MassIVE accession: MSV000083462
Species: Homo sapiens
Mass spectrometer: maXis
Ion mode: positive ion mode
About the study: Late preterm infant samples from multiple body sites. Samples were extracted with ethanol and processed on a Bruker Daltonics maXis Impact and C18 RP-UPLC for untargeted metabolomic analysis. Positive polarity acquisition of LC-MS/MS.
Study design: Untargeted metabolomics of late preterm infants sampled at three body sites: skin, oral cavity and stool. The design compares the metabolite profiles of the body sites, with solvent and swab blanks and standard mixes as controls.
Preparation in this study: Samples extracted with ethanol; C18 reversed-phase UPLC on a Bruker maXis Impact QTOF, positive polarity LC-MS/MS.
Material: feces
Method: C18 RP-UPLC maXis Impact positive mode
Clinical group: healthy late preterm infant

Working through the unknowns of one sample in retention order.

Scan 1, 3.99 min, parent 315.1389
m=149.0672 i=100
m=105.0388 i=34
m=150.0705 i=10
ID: Formula candidates: C14H23N2O4S+ (score 0.09, explains 100%).

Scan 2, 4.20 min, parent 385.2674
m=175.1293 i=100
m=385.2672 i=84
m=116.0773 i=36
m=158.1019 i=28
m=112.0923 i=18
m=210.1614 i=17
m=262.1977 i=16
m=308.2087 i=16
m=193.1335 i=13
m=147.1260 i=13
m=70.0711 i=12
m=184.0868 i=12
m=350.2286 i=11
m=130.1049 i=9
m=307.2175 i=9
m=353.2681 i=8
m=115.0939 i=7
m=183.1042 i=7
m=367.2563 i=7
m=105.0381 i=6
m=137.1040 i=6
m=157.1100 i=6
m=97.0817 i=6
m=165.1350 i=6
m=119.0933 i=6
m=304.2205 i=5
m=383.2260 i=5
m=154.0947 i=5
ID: Precursor loses H2O + NH3 to 350.2286. By mass alone: 147.1260 C5H15N4O+.

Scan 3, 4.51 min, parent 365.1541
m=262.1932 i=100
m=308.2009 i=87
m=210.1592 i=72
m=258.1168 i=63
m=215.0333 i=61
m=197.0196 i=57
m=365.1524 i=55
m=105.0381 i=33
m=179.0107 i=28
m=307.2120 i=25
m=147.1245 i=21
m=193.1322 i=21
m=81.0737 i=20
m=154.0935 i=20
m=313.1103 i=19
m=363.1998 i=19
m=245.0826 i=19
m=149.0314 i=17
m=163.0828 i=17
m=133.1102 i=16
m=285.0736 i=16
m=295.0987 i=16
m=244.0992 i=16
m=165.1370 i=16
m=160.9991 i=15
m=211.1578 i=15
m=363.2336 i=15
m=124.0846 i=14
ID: By mass alone: 147.1245 C5H15N4O+.

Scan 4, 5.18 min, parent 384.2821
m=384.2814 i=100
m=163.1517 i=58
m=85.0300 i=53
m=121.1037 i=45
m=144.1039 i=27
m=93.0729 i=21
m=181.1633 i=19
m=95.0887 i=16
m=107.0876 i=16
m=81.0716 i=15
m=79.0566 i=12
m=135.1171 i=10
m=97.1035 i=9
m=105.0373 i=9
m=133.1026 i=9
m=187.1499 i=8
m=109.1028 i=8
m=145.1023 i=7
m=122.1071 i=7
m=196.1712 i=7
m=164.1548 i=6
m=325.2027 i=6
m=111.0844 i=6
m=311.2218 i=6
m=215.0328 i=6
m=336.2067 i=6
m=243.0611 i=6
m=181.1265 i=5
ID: By mass alone: 144.1039 C7H14NO2+, 109.1028 C8H13+, 107.0876 C8H11+, 85.0300 C4H5O2+, 81.0716 C6H9+.

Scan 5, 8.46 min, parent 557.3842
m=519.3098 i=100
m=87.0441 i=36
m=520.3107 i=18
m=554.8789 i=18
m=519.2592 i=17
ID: Best ion formula, uncertain: C34H53O6+. Some main peaks are unassigned, so the spectrum may be mixed.

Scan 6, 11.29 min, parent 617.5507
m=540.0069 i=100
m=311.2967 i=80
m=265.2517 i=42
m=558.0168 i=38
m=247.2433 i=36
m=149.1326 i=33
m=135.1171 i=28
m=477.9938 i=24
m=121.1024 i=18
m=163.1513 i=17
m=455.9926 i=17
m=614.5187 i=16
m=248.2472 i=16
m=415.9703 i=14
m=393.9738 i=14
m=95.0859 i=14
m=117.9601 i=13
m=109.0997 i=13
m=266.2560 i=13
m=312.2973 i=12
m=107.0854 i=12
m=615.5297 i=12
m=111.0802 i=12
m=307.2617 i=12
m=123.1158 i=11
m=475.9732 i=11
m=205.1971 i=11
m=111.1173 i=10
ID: By mass alone: 121.1024 C9H13+, 111.1173 C8H15+.
